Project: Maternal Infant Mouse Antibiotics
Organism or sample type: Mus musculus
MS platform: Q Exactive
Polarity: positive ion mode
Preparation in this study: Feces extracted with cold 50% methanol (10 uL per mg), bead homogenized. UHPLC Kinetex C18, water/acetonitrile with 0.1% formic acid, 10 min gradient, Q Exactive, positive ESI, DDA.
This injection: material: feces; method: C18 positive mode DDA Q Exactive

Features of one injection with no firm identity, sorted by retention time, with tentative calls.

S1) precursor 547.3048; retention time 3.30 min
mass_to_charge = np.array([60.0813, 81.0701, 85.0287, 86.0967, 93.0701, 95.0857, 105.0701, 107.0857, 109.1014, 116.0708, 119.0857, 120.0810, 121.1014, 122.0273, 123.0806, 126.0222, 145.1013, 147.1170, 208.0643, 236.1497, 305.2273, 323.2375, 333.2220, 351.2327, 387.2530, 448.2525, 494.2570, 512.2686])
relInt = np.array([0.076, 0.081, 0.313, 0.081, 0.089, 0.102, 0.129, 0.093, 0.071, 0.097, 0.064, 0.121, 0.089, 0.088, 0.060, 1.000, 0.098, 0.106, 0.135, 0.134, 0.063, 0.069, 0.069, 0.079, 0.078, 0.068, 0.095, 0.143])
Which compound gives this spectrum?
Ion C26H47N2O8S+, likely [M+NH4]+ of C26H43NO8S; structure open.
Peak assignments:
60.0813 = C3H10N+
81.0701 = C6H9+
85.0287 = C4H5O2+
86.0967 = C5H12N+
93.0701 = C7H9+
95.0857 = C7H11+
105.0701 = C8H9+
107.0857 = C8H11+
109.1014 = C8H13+
116.0708 = C5H10NO2+
119.0857 = C9H11+
120.0810 = C8H10N+
122.0273 = C3H8NO2S+
123.0806 = C8H11O+
126.0222 = C2H8NO3S+
145.1013 = C11H13+
147.1170 = C11H15+
208.0643 = C7H14NO4S+
236.1497 = C10H22NO5+
305.2273 = C23H29+
387.2530 = C24H35O4+ loss of C2H12N2O4S
448.2525 = C25H38NO4S+ loss of CH9NO4
494.2570 = C26H40NO6S+ loss of 2 H2O + NH3
512.2686 = C26H42NO7S+ loss of H2O + NH3

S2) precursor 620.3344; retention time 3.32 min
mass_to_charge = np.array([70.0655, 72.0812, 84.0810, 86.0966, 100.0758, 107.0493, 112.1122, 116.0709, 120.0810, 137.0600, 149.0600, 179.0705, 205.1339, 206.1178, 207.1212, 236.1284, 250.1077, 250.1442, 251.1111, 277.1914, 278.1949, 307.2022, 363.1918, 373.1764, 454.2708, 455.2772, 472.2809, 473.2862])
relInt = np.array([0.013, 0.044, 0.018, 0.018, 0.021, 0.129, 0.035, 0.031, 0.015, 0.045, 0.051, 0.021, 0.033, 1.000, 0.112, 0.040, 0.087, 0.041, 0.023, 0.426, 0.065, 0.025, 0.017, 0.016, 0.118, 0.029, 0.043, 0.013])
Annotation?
Best ion formula, uncertain: C35H46N3O7+. This scan alone may not settle the call.
Peak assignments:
72.0812 = C4H10N+
107.0493 = C7H7O+
137.0600 = C8H9O2+
149.0600 = C9H9O2+
206.1178 = C12H16NO2+
250.1077 = C13H16NO4+
250.1442 = C14H20NO3+
277.1914 = C16H25N2O2+
454.2708 = C26H36N3O4+ loss of C9H10O3
472.2809 = C26H38N3O5+ loss of C9H8O2

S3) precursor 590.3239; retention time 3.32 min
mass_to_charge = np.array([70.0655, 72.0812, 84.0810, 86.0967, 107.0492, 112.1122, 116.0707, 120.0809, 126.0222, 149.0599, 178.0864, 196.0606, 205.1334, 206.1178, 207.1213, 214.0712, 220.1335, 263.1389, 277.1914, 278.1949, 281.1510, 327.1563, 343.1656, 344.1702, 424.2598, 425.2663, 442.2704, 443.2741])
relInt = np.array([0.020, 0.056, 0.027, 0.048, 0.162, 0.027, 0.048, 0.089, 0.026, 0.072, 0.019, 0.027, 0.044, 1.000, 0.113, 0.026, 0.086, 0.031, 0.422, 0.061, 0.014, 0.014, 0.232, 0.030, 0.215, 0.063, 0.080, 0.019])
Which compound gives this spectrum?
Ranked ion formulas (unconfirmed): C34H44N3O6+, score 0.10. Small ions: 120.0809 C8H10N+, 107.0492 C7H7O+, 72.0812 C4H10N+.

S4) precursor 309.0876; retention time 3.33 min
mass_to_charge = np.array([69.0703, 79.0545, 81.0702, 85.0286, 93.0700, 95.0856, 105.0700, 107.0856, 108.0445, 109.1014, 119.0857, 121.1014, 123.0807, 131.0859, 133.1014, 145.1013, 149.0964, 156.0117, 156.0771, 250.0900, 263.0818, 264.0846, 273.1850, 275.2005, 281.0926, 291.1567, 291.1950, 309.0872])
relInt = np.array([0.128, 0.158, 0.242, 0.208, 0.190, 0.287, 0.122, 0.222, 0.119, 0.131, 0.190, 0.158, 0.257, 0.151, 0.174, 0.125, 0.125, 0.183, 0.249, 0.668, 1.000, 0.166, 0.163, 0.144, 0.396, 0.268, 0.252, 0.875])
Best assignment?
Best ion formula, uncertain: C17H13N2O4+.

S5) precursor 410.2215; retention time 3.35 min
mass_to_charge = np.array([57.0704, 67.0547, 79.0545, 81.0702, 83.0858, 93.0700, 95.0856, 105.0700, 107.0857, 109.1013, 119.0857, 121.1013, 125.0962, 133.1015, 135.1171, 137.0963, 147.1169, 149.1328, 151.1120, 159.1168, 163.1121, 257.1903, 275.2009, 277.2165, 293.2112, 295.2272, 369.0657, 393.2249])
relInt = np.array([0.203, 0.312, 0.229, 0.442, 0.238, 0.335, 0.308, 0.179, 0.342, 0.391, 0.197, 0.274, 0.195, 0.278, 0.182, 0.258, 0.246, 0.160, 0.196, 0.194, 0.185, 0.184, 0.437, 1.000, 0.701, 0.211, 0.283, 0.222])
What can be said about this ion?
Best ion formula, uncertain: C18H36NO7S+. This scan alone may not settle the call.
Peak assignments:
57.0704 = C4H9+
67.0547 = C5H7+
79.0545 = C6H7+
81.0702 = C6H9+
83.0858 = C6H11+
93.0700 = C7H9+
95.0856 = C7H11+
105.0700 = C8H9+
107.0857 = C8H11+
109.1013 = C8H13+
119.0857 = C9H11+
125.0962 = C8H13O+
133.1015 = C10H13+
135.1171 = C10H15+
137.0963 = C9H13O+
147.1169 = C11H15+
149.1328 = C11H17+
151.1120 = C10H15O+
159.1168 = C12H15+
163.1121 = C11H15O+

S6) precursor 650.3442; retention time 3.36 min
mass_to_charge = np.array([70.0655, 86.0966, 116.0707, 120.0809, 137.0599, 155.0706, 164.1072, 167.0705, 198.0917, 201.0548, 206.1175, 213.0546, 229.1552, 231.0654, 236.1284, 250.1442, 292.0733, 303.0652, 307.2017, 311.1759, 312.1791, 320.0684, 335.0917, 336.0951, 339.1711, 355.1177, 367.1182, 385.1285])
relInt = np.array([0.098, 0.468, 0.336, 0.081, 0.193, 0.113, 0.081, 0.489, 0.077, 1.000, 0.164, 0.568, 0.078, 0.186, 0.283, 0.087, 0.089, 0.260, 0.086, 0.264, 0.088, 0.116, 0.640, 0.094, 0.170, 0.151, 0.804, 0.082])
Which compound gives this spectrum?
Ranked ion formulas (unconfirmed): C36H48N3O8+, score 0.21. Small ions: 167.0705 C9H11O3+, 164.1072 C10H14NO+, 155.0706 C8H11O3+, 137.0599 C8H9O2+, 120.0809 C8H10N+, 116.0707 C5H10NO2+, 86.0966 C5H12N+, 70.0655 C4H8N+.

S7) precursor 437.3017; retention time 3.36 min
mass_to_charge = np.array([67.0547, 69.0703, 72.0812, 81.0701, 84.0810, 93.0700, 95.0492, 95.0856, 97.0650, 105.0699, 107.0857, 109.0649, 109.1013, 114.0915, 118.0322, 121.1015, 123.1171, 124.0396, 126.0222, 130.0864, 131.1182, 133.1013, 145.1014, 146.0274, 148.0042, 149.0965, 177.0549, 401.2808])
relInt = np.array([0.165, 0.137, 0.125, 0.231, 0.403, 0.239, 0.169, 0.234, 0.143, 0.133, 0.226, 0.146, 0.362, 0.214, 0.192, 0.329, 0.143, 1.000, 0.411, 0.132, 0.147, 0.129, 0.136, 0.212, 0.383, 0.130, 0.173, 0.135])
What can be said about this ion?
Best ion formula, uncertain: C24H41N2O5+.
Peak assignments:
67.0547 = C5H7+
69.0703 = C5H9+
72.0812 = C4H10N+
81.0701 = C6H9+
84.0810 = C5H10N+
93.0700 = C7H9+
95.0492 = C6H7O+
95.0856 = C7H11+
97.0650 = C6H9O+
105.0699 = C8H9+
107.0857 = C8H11+
109.0649 = C7H9O+
109.1013 = C8H13+
114.0915 = C6H12NO+
123.1171 = C9H15+
124.0396 = C6H6NO2+
130.0864 = C6H12NO2+
131.1182 = C6H15N2O+
133.1013 = C10H13+
145.1014 = C11H13+
149.0965 = C10H13O+
177.0549 = C10H9O3+
401.2808 = C24H37N2O3+ loss of 2 H2O

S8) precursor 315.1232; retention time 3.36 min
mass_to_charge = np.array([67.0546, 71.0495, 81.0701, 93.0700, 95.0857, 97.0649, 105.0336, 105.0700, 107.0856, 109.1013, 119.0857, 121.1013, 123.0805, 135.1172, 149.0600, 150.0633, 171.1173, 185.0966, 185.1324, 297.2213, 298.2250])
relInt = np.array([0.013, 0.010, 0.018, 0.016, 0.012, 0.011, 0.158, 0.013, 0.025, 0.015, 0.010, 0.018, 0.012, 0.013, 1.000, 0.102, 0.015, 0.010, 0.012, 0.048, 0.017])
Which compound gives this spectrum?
Likely Diethylene glycol dibenzoate, O=C(OCCOCCOC(=O)c1ccccc1)c1ccccc1 (C18H18O5, [M+H]+).
Peak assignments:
105.0336 = C7H5O+ benzoyl
149.0600 = C9H9O2+ loss of C9H10O3
Candidates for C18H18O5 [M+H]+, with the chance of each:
Diethylene glycol dibenzoate, O=C(OCCOCCOC(=O)c1ccccc1)c1ccccc1 83%
none of these 17%

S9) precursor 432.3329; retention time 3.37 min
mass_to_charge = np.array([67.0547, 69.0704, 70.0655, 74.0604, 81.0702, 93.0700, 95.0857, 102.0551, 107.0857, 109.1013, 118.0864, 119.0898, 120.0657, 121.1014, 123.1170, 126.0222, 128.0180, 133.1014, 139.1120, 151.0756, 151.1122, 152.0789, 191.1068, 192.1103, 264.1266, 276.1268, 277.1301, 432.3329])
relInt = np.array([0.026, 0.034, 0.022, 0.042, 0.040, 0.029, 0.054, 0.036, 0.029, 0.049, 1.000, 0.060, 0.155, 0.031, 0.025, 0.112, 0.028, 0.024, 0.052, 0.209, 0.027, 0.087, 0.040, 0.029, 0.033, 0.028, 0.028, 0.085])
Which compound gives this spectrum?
Ranked ion formulas (unconfirmed): C23H46NO6+, score 0.38. Small ions: 151.0756 C9H11O2+, 139.1120 C9H15O+, 120.0657 C4H10NO3+, 118.0864 C5H12NO2+, 95.0857 C7H11+.

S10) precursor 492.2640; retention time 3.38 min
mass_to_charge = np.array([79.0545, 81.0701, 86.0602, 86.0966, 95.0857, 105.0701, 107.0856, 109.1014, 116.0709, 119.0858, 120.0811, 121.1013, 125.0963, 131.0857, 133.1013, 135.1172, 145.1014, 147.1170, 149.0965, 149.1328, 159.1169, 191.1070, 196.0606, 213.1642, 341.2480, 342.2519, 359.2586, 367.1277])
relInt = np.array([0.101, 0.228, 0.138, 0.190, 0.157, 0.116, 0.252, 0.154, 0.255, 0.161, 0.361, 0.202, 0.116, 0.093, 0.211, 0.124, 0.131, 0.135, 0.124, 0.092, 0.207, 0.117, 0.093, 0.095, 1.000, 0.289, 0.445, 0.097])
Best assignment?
Best ion formula, uncertain: C23H42NO8S+. Likely class: Steroids and steroid derivatives.
Peak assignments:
79.0545 = C6H7+
81.0701 = C6H9+
95.0857 = C7H11+
105.0701 = C8H9+
107.0856 = C8H11+
109.1014 = C8H13+
119.0858 = C9H11+
125.0963 = C8H13O+
131.0857 = C10H11+
133.1013 = C10H13+
135.1172 = C10H15+
145.1014 = C11H13+
147.1170 = C11H15+
149.0965 = C10H13O+
149.1328 = C11H17+
159.1169 = C12H15+
191.1070 = C12H15O2+
196.0606 = C9H10NO4+
213.1642 = C16H21+

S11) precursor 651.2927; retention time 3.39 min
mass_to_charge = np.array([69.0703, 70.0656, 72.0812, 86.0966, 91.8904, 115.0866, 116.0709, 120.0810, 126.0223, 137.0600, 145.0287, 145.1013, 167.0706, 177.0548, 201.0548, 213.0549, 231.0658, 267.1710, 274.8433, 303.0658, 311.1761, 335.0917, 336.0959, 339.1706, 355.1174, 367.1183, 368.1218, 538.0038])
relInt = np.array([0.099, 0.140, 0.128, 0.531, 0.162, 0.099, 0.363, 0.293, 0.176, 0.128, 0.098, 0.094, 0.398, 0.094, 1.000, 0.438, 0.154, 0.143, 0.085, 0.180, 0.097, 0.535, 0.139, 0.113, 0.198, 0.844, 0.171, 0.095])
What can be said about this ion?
Best ion formula, uncertain: C35H43N2O10+.
Peak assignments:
69.0703 = C5H9+
70.0656 = C4H8N+
72.0812 = C4H10N+
86.0966 = C5H12N+
115.0866 = C5H11N2O+
116.0709 = C5H10NO2+
120.0810 = C8H10N+
137.0600 = C8H9O2+
145.0287 = C9H5O2+
145.1013 = C11H13+
167.0706 = C9H11O3+
177.0548 = C10H9O3+
201.0548 = C12H9O3+
213.0549 = C13H9O3+
231.0658 = C13H11O4+
267.1710 = C14H23N2O3+
303.0658 = C19H11O4+
311.1761 = C19H23N2O2+
335.0917 = C20H15O5+
339.1706 = C20H23N2O3+
355.1174 = C20H19O6+
367.1183 = C21H19O6+

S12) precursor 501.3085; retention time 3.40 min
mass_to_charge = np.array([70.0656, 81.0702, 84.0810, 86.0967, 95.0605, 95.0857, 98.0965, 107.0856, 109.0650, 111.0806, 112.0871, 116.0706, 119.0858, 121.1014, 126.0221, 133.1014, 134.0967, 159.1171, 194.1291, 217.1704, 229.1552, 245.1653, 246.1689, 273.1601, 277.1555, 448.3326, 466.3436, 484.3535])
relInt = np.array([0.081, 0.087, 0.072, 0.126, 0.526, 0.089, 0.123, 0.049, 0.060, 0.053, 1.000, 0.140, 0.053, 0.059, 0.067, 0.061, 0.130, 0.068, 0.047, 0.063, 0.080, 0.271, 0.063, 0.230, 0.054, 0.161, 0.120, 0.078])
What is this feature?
Ion C27H41N4O5+, likely [M+H]+ of C27H40N4O5; structure open. This scan alone may not settle the call.
Peak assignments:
70.0656 = C4H8N+
81.0702 = C6H9+
84.0810 = C5H10N+
86.0967 = C5H12N+
95.0605 = C5H7N2+
95.0857 = C7H11+
98.0965 = C6H12N+
107.0856 = C8H11+
109.0650 = C7H9O+
111.0806 = C7H11O+
112.0871 = C5H10N3+
116.0706 = C5H10NO2+
119.0858 = C9H11+
133.1014 = C10H13+
134.0967 = C9H12N+
159.1171 = C12H15+
194.1291 = C10H16N3O+
217.1704 = C14H21N2+
229.1552 = C11H21N2O3+
245.1653 = C15H21N2O+
273.1601 = C16H21N2O2+
277.1555 = C15H21N2O3+

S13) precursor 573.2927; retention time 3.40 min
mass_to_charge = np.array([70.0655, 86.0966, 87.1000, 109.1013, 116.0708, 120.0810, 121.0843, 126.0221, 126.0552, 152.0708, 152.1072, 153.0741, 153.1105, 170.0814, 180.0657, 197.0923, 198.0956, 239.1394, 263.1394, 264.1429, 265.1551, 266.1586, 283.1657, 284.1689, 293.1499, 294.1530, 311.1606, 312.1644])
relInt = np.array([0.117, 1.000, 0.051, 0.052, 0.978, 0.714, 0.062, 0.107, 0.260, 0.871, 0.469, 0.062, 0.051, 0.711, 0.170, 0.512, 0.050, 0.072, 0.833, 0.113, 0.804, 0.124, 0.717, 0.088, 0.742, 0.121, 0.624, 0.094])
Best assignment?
Best ion formula, uncertain: C29H41N4O8+. This ion alone may not settle the call.
Peak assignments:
70.0655 = C4H8N+
86.0966 = C5H12N+
109.1013 = C8H13+
116.0708 = C5H10NO2+
120.0810 = C8H10N+
126.0552 = C6H8NO2+
152.0708 = C8H10NO2+
152.1072 = C9H14NO+
170.0814 = C8H12NO3+
180.0657 = C9H10NO3+
197.0923 = C9H13N2O3+
239.1394 = C12H19N2O3+
263.1394 = C14H19N2O3+
265.1551 = C14H21N2O3+
283.1657 = C14H23N2O4+
293.1499 = C15H21N2O4+
311.1606 = C15H23N2O5+

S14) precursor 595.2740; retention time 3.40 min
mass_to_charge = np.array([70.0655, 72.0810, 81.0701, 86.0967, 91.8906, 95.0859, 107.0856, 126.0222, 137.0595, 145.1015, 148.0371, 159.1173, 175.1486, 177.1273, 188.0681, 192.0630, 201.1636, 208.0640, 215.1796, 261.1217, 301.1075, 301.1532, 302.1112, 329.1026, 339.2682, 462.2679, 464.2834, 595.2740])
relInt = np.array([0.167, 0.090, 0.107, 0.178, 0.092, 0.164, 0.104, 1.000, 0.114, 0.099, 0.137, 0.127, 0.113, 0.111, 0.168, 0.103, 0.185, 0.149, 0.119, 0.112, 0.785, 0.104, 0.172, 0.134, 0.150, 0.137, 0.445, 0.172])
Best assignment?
Best ion formula, uncertain: C29H40N4NaO8+. This scan alone may not settle the call.
Peak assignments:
70.0655 = C4H8N+
72.0810 = C4H10N+
81.0701 = C6H9+
86.0967 = C5H12N+
95.0859 = C7H11+
107.0856 = C8H11+
137.0595 = C8H9O2+
145.1015 = C11H13+
148.0371 = C6H7NNaO2+
159.1173 = C12H15+
175.1486 = C13H19+
177.1273 = C12H17O+
188.0681 = C9H11NNaO2+
192.0630 = C8H11NNaO3+
201.1636 = C15H21+
208.0640 = C13H8N2O+•
215.1796 = C16H23+
261.1217 = C12H18N2NaO3+
301.1532 = C15H22N2NaO3+
329.1026 = C18H17O6+
339.2682 = C24H35O+
595.2740 = C29H40N4NaO8+ (precursor)

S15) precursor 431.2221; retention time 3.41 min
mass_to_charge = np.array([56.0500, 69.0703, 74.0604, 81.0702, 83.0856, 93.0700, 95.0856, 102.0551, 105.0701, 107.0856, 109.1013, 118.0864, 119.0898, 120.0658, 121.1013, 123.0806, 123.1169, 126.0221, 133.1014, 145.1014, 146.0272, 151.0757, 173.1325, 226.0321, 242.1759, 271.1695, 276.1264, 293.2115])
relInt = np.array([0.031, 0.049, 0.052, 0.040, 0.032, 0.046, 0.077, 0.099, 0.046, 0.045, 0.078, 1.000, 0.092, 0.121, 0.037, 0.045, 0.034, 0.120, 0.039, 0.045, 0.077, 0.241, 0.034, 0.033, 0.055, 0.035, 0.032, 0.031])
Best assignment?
Ion C20H35N2O6S+, likely [M+NH4]+ of C20H31NO6S; structure open.
Peak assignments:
69.0703 = C5H9+
74.0604 = C3H8NO+
81.0702 = C6H9+
93.0700 = C7H9+
95.0856 = C7H11+
102.0551 = C4H8NO2+
105.0701 = C8H9+
107.0856 = C8H11+
109.1013 = C8H13+
118.0864 = C5H12NO2+
120.0658 = C4H10NO3+
123.0806 = C8H11O+
126.0221 = C2H8NO3S+
145.1014 = C11H13+
146.0272 = C5H8NO2S+
151.0757 = C9H11O2+
242.1759 = C13H24NO3+ loss of C7H11NO3S
Candidates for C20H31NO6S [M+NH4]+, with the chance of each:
Cc1c(O)cc2c(c1C)OC(C)(CCCC(C)C(=O)NCCS(=O)(=O)O)CC2 (in silico) 15%
none of these 85%
